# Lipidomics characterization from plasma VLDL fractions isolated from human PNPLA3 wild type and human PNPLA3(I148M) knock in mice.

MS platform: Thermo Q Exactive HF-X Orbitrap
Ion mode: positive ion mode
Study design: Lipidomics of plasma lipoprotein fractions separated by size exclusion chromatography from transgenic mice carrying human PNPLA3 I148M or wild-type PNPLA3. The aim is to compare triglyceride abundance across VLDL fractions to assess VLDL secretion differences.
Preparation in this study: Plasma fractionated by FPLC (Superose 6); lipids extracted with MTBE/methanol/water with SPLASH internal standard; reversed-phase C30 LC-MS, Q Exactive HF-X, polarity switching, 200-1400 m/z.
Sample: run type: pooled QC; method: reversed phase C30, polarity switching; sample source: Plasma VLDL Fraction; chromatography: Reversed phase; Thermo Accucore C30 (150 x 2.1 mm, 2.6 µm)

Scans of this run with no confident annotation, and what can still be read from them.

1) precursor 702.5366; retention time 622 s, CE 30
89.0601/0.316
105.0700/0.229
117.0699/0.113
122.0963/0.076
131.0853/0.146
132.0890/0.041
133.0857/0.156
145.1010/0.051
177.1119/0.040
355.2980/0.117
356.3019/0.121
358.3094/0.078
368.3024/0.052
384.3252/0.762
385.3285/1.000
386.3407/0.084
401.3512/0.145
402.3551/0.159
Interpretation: Best ion formula, uncertain: C35H76NO12+. The call may need more than this one scan. The spectrum may be mixed.

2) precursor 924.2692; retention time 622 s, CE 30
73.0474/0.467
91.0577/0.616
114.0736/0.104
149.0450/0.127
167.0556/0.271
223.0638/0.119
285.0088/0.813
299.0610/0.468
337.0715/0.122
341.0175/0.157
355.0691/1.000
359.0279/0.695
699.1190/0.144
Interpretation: Likely siloxane background ion.

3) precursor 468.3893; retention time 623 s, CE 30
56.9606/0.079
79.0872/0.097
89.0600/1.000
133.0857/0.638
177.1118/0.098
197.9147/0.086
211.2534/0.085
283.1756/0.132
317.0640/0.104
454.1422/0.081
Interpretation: Ion C24H54NO7+, likely [M+NH4]+ of C24H50O7; structure open. Class: Organooxygen compounds.
Possible structures for C24H50O7 [M+NH4]+ (probability): 0.09 Hexaethylene glycol monododecyl ether, CCCCCCCCCCCCOCCOCCOCCOCCOCCOCCO | 0.05 CCCCCCCCCCC(C)OCCOCCOCCOCCOCCOCCO (in silico) | 0.04 CCCCCCCC(CCCC)OCCOCCOCCOCCOCCOCCO | 0.82 not listed
Annotated peaks: 283.1756 = C12H27O7+

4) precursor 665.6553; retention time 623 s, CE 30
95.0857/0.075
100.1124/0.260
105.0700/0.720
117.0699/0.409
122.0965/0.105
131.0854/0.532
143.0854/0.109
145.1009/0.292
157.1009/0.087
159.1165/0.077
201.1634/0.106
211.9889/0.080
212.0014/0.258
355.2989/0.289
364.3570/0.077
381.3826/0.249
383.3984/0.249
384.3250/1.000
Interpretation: Ion C42H85N2O3+, likely [M+H]+ of C42H84N2O3; structure open.
Possible structures for C42H84N2O3 [M+H]+ (probability): 0.11 CCCCCCCCCCCCCCCCCC(=O)NCCCCCCNC(=O)CCCCCCCCCCC(O)CCCCCC (in silico) | 0.89 not listed
Annotated peaks: 95.0857 = C7H11+ | 100.1124 = C6H14N+ | 105.0700 = C8H9+ | 117.0699 = C9H9+ | 122.0965 = C8H12N+ | 131.0854 = C10H11+ | 143.0854 = C11H11+ | 145.1009 = C11H13+ | 157.1009 = C12H13+ | 159.1165 = C12H15+ | 201.1634 = C15H21+ | 355.2989 = C25H39O+ | 364.3570 = C24H46NO+

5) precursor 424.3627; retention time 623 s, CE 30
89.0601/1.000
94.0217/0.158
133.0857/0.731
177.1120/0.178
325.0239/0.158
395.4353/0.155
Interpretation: Likely Laureth-5, CCCCCCCCCCCCOCCOCCOCCOCCOCCO or a close isomer (C22H46O6, [M+NH4]+). Class: Organooxygen compounds.
Possible structures for C22H46O6 [M+NH4]+ (probability): 0.33 Laureth-5, CCCCCCCCCCCCOCCOCCOCCOCCOCCO | 0.06 CCCCCCCCCCC(C)OCCOCCOCCOCCOCCO | 0.61 not listed

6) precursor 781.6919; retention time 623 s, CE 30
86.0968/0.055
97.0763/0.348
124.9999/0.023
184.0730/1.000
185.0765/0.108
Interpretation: Low-mass fragments fit 97.0763 C5H9N2+, 86.0968 C5H12N+. The spectrum may be mixed.

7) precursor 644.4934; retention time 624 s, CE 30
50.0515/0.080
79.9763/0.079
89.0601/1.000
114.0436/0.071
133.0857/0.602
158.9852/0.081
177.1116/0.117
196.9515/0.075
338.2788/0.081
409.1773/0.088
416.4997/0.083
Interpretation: Ion C32H70NO11+, likely [M+NH4]+ of C32H66O11; structure open. This scan alone may not settle the call.
Possible structures for C32H66O11 [M+NH4]+ (probability): 0.30 CCCCCCCCCCCCOCCOCCOCCOCCOCCOCCOCCOCCOCCOCCO | 0.05 CC(C)CC(C)CC(CC(C)C)OCCOCCOCCOCCOCCOCCOCCOCCOCCOCCO | 0.03 CCCCCCCCCCC(C)OCCOCCOCCOCCOCCOCCOCCOCCOCCOCCO (in silico) | 0.62 not listed
Annotated peaks: 89.0601 = C4H9O2+ | 133.0857 = C6H13O3+ | 177.1116 = C8H17O4+

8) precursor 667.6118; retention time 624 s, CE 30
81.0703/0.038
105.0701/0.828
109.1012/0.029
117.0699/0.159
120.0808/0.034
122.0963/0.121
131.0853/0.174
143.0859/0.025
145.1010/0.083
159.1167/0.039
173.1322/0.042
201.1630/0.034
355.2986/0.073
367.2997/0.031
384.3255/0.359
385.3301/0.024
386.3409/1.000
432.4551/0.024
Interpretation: Low-mass fragments fit 145.1010 C11H13+, 131.0853 C10H11+, 122.0963 C8H12N+, 117.0699 C9H9+, 105.0701 C8H9+.

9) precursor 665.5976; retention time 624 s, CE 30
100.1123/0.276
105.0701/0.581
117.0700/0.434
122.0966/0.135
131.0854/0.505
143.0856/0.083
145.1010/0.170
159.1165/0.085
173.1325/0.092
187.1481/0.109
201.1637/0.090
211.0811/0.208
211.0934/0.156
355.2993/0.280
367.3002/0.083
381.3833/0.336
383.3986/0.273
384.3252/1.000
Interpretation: Best ion formula, uncertain: C44H77N2O2+. The spectrum may be mixed.
Possible structures for C44H76N2O2 [M+H]+ (probability): 0.08 CCCCCCCCC=CCCCCCCCC(=O)NCc1cccc(CNC(=O)CCCCCCCC=CCCCCCCCC)c1 | 0.05 CCCCCCCCC=CCCCCCCCC(=O)NCc1ccc(CNC(=O)CCCCCCCC=CCCCCCCCC)cc1 | 0.87 not listed
Annotated peaks: 100.1123 = C6H14N+ | 105.0701 = C8H9+ | 117.0700 = C9H9+ | 122.0966 = C8H12N+ | 131.0854 = C10H11+ | 143.0856 = C11H11+ | 145.1010 = C11H13+ | 159.1165 = C12H15+ | 173.1325 = C13H17+ | 187.1481 = C14H19+ | 201.1637 = C15H21+ | 355.2993 = C25H39O+ | 367.3002 = C26H39O+ | 381.3833 = C24H49N2O+

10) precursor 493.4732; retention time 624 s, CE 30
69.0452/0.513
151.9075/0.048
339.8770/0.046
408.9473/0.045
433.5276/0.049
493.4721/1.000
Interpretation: Ranked ion formulas (unconfirmed): C31H61N2O2+ 0.10. Low-mass fragments fit 69.0452 C3H5N2+.

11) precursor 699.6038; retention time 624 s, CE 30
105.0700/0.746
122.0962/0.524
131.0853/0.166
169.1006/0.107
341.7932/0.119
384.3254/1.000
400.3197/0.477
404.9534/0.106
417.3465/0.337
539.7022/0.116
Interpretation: Ranked ion formulas (unconfirmed): C44H79N2O4+ 0.11. Low-mass fragments fit 131.0853 C10H11+, 122.0962 C8H12N+, 105.0700 C8H9+.

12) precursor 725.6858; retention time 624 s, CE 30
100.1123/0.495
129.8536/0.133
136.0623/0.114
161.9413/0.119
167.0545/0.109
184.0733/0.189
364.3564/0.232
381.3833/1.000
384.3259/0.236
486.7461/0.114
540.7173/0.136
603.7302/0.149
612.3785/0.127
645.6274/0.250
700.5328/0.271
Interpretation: Low-mass fragments fit 136.0623 C5H6N5+, 100.1123 C6H14N+. The spectrum may be mixed.

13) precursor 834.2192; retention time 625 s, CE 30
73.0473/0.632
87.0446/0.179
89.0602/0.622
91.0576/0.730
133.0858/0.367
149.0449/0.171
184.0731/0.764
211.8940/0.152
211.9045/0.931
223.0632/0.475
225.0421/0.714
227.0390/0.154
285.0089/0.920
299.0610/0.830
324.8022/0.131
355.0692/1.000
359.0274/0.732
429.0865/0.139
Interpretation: Likely siloxane background ion. This scan alone may not settle the call.

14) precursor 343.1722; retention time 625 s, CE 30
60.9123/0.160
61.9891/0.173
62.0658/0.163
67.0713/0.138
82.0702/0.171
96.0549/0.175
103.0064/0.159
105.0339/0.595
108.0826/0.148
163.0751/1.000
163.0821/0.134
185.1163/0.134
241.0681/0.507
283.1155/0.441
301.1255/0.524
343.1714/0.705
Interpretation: Ranked ion formulas (unconfirmed): C21H27O2S+ 0.43; C15H28NaO7+ 0.39. Neutral losses: C3H6 to 301.1255.

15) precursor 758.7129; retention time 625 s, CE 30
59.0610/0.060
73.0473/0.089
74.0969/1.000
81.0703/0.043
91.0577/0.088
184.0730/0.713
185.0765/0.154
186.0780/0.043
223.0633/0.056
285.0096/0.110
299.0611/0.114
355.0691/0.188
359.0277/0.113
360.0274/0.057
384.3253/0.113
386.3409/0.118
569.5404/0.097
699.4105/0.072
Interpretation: Ranked ion formulas (unconfirmed): C46H97NO4P+ 0.26. Low-mass fragments fit 74.0969 C4H12N+. The spectrum may be mixed.
